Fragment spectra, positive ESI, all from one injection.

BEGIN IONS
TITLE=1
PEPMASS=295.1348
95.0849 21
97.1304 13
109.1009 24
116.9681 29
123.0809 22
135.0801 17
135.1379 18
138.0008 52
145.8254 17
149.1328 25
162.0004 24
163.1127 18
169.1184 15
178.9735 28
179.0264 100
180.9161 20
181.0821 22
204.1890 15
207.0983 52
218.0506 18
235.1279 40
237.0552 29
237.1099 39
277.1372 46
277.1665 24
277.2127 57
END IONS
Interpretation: Low-mass fragments fit 149.1328 C11H17+, 135.0801 C9H11O+, 123.0809 C8H11O+, 109.1009 C8H13+, 95.0849 C7H11+. No confident formula. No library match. Retention time: 84.1 min.

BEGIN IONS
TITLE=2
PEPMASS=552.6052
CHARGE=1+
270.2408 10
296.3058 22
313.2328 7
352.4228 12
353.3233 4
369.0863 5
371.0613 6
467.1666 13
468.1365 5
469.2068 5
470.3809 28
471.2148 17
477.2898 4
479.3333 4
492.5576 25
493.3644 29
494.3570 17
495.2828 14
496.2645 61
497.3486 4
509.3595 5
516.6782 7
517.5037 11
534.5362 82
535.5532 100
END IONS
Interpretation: Best ion formula, uncertain: C37H78NO+. This scan alone may not settle the call. Retention time: 85.3 min.

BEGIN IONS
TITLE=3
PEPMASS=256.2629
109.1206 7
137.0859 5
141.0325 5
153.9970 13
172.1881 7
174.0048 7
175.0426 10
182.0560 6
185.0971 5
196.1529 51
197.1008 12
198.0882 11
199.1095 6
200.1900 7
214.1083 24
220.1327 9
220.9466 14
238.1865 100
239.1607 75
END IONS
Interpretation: Best ion formula, uncertain: C16H34NO+. This scan alone may not settle the call. Some main peaks are unassigned, so the spectrum may be mixed. Retention time: 86.2 min.

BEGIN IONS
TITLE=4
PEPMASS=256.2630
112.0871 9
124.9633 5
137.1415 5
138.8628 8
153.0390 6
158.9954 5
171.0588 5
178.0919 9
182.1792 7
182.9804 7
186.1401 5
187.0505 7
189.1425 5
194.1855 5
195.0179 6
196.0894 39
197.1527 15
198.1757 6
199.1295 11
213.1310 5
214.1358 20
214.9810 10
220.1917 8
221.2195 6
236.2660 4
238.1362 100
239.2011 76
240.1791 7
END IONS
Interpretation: Best ion formula, uncertain: C16H34NO+. This scan alone may not settle the call. Some main peaks are unassigned, so the spectrum may be mixed. Retention time: 87.3 min.

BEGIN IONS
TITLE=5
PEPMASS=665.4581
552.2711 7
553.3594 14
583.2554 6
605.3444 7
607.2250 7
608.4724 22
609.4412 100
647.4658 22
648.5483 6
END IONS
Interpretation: [M+H]+ of C42H63O4P; best candidate, uncertain: Tris(2,4-di-tert-butylphenyl)phosphate, CC(C)(C)c1ccc(OP(=O)(Oc2ccc(C(C)(C)C)cc2C(C)(C)C)Oc2ccc(C(C)(C)C)cc2C(C)(C)C)c(C(C)(C)C)c1. What was isolated is the M+2 isotope of that ion. Retention time: 88.4 min.

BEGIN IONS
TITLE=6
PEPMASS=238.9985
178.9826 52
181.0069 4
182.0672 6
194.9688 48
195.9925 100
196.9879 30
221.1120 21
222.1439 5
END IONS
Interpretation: Neutral losses: C2H2O to 196.9879, HNCO to 195.9925. No confident formula. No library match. Retention time: 89.4 min.

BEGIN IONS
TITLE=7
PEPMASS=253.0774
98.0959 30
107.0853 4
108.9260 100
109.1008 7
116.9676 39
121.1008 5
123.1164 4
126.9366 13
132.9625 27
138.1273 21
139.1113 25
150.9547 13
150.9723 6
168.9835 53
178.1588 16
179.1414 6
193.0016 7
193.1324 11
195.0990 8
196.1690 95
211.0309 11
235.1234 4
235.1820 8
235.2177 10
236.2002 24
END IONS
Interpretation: Neutral losses: C3H6 to 211.0309. Low-mass fragments fit 98.0959 C6H12N+. No confident formula. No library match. Retention time: 89.6 min.

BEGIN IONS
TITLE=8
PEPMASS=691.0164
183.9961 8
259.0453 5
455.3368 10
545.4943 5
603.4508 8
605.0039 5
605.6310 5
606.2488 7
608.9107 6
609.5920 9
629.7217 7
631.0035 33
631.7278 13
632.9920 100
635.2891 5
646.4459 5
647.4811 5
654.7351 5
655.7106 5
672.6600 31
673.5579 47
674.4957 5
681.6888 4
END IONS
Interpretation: Likely inorganic or metal-containing ion. This scan alone may not settle the call. Retention time: 89.6 min.

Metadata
Source: Homo sapiens
Mass spectrometer: LTQ Orbitrap Velos
Material: Calu-3 2B4 cells
Time: 0 hours
Treatment: MERS-CoV delta35 mutant infection
Method: lipidomics, positive mode
Title: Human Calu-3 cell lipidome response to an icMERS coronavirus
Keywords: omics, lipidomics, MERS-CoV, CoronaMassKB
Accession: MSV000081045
